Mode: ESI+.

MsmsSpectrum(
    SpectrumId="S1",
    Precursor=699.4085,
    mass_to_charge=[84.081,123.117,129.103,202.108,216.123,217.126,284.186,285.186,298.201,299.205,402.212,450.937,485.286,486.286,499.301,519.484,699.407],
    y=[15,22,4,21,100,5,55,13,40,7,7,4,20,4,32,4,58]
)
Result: Low-mass fragments fit 123.117 C9H15+, 84.081 C5H10N+. Candidate ion formulas, none certain: C42H53F2N4O3+, score 0.34. RT 429 s.

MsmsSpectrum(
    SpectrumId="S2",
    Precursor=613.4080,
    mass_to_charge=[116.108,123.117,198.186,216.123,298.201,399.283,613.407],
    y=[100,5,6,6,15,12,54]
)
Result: Ion C32H57N2O9+, likely [M+H]+ of C32H56N2O9; structure open. RT 432 s.
Peak assignments: 116.108 C6H14NO+ | 123.117 C9H15+ | 198.186 C12H24NO+ | 216.123 C10H18NO4+ | 298.201 C16H28NO4+ | 613.407 C32H57N2O9+ precursor

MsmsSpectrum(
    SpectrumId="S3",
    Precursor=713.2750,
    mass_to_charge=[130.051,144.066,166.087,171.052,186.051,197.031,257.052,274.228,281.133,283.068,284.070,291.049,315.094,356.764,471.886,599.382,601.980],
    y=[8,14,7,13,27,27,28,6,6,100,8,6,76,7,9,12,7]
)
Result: Low-mass fragments fit 144.066 C6H10NO3+, 130.051 C5H8NO3+. RT 422 s.

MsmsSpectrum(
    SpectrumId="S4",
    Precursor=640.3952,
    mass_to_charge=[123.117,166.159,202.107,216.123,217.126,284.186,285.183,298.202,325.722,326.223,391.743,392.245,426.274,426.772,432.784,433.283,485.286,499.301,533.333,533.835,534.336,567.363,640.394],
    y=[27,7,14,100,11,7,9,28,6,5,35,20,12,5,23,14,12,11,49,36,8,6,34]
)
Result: Low-mass fragments fit 166.159 C11H20N+, 123.117 C9H15+. RT 427 s.

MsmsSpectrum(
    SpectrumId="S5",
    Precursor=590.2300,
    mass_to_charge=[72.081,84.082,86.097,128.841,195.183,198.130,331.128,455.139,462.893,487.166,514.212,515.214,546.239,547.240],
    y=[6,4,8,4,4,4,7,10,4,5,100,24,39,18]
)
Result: Low-mass fragments fit 86.097 C5H12N+, 72.081 C4H10N+. RT 433 s.

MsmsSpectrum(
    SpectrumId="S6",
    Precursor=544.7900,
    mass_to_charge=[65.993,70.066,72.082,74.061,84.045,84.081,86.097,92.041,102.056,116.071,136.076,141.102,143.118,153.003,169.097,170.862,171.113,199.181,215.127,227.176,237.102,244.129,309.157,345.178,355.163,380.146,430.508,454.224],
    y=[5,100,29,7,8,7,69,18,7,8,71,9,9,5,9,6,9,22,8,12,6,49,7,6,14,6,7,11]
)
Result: Low-mass fragments fit 116.071 C5H10NO2+, 102.056 C4H8NO2+, 86.097 C5H12N+, 84.081 C5H10N+, 84.045 C4H6NO+, 74.061 C3H8NO+, 72.082 C4H10N+, 70.066 C4H8N+. RT 432 s.

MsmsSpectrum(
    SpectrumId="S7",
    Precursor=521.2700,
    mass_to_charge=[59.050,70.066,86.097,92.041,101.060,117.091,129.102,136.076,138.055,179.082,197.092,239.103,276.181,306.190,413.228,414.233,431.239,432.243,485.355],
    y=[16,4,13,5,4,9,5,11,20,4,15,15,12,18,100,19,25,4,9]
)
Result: Low-mass fragments fit 86.097 C5H12N+, 59.050 C3H7O+. RT 430 s.

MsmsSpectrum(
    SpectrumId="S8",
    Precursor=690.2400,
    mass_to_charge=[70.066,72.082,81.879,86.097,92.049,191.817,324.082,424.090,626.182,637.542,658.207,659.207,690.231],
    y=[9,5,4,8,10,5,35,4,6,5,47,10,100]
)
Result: Low-mass fragments fit 92.049 C6H6N+, 86.097 C5H12N+, 72.082 C4H10N+, 70.066 C4H8N+. RT 427 s.

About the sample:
Organism or sample type: Nostoc punctiforme
MS platform: Q Exactive
Preparation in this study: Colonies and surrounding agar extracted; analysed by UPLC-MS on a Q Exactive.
Sample: extract: colony and surrounding agar; genotype: wild type; strain: ATCC 29133 (PCC 73102)
Dataset: Nostoc punctiforme ATCC 29133
